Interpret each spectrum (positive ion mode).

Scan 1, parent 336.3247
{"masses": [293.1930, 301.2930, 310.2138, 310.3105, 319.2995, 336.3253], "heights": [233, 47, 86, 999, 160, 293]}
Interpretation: Tentative composition C22H42NO+. A better scan would help confirm this. RT = 3.8 min.
Annotated peaks: 310.3105: C20H40NO+ (C2H2 lost); 319.2995: C22H39O+ (NH3 lost); 336.3253: C22H42NO+ precursor

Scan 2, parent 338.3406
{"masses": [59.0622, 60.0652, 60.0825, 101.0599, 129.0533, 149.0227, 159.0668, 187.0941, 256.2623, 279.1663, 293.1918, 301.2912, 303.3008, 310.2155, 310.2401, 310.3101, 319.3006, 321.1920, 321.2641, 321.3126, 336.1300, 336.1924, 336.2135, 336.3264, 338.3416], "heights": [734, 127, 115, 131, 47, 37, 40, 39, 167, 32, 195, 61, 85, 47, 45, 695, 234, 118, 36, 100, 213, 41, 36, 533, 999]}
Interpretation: Tentative composition C22H44NO+. A better scan would help confirm this. RT = 3.8 min

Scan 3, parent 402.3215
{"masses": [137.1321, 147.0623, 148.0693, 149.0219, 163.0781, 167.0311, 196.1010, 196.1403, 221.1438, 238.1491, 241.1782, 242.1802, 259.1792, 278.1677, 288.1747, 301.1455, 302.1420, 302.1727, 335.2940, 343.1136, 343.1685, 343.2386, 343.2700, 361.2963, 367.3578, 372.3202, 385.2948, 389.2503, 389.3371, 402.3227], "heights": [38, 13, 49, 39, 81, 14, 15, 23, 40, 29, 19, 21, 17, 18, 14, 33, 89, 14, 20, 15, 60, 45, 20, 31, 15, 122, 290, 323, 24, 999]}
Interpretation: Mass differences fit NH3 to 385.2948. Low-mass fragments fit 137.1321 C10H17+. Formula: undetermined. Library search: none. RT = 3.9 min

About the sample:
Sample origin: Mus musculus
Material: retinal tissue
Sex: female
Genotype: ABCA1/ABCG1 double knockout, macrophage specific (LysM Cre)
Method: QTOF positive mode
Time: 1 year old
Study: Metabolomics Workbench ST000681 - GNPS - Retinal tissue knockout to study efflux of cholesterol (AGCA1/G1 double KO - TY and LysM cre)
